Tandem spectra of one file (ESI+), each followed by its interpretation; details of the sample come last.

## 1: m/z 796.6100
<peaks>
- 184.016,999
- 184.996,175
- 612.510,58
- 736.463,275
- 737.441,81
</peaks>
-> A weak lead: PC 38:3, C46H86NO8P, [M+H-H2O]+. The selected precursor is its M+2 isotope peak. Confidence 0.55. RT 20.0 min.

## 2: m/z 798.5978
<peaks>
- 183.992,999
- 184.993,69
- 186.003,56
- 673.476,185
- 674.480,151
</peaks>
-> The ion is C45H85NO8P+. Class: Glycerophospholipids. This scan alone may not settle the call. Confidence 0.94. RT 20.1 min.

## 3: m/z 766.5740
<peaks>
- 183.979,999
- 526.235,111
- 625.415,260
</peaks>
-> Tentative composition C44H81NO7P+. Class: Glycerophospholipids. This scan alone may not settle the call. Confidence 0.89. RT 19.5 min.

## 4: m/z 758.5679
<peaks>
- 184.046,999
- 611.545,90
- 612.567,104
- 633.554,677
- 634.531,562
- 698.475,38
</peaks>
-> Tentative composition C42H81NO8P+. RT 20.1 min.

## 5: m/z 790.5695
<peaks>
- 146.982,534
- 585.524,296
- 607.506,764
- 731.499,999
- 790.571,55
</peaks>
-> Fragment formulas: 731.499 C41H73NaO7P+, 585.524 C39H69O3+, 146.982 C2H5NaO4P+. Likely formula C44H82NO7P ([M+Na]+, ion C44H82NNaO7P+). Class: Glycerophospholipids. Confidence 0.75. RT 19.9 min.

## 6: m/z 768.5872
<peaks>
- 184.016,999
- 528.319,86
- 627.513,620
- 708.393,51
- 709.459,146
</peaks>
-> Tentative composition C44H83NO7P+. This scan alone may not settle the call. Confidence 0.75. RT 20.5 min.

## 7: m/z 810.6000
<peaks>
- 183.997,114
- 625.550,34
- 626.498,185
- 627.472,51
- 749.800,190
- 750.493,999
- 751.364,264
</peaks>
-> Tentative composition C46H85NO8P+. This scan alone may not settle the call. Much of the strong signal is not assigned to this ion. RT 21.0 min.

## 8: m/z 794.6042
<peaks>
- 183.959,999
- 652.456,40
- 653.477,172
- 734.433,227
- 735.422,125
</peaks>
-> Tentative composition C46H85NO7P+. This scan alone may not settle the call. Much of the strong signal is not assigned to this ion. RT 20.7 min.

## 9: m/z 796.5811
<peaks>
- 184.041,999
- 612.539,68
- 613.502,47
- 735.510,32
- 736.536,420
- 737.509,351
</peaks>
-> Tentative composition C45H83NO8P+. This scan alone may not settle the call. RT 19.6 min.

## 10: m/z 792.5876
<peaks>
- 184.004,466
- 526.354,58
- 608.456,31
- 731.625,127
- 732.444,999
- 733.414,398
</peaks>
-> Tentative composition C46H83NO7P+. Much of the strong signal is not assigned to this ion. RT 19.9 min.

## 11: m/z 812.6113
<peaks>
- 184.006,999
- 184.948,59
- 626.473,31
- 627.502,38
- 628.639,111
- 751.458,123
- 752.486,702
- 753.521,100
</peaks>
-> Likely formula C46H86NO8P ([M+H]+, ion C46H87NO8P+). This scan alone may not settle the call. Confidence 0.78. RT 20.9 min.

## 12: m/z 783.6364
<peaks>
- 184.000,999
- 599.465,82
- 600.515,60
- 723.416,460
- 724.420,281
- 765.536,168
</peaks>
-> Probably SM 40:3;O2, C45H87N2O6P, as [M+H]+. This scan alone may not settle the call. Confidence 0.80. RT 20.7 min.

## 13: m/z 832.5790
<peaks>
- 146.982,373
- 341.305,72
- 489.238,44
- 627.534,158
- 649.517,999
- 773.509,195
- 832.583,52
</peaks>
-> A weak lead: PC 38:4, C46H84NO8P, [M+Na]+. Confidence 0.50. RT 20.7 min.

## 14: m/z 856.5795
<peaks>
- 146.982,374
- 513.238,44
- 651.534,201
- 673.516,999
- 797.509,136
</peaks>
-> A weak lead: PC 40:6, C48H84NO8P, [M+Na]+. Confidence 0.61. RT 20.2 min.

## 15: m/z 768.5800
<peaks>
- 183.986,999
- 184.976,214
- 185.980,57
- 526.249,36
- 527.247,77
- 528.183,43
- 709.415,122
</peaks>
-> Tentative composition C44H81NO7P+. The selected precursor is its M+2 isotope peak. RT 19.6 min.

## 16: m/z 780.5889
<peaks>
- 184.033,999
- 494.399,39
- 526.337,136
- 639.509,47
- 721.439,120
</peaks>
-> Tentative composition C45H83NO7P+. RT 20.2 min.

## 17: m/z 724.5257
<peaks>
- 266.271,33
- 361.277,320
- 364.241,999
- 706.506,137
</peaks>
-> Tentative composition C41H75NO7P+. This scan alone may not settle the call. RT 20.1 min.

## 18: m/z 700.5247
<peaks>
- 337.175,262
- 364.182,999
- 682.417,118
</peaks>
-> Tentative composition C39H75NO7P+. This scan alone may not settle the call. RT 20.4 min.

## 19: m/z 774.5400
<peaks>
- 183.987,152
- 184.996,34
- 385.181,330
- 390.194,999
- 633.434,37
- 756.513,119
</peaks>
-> Tentative composition C45H77NO7P+. This scan alone may not settle the call. Confidence 0.79. RT 19.8 min.

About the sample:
Source: Homo sapiens
Acquired on: LTQ Velos ETD
Clinical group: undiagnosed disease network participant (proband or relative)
Material: blood plasma
Method: LC-MS/MS lipidomics, positive mode
Title: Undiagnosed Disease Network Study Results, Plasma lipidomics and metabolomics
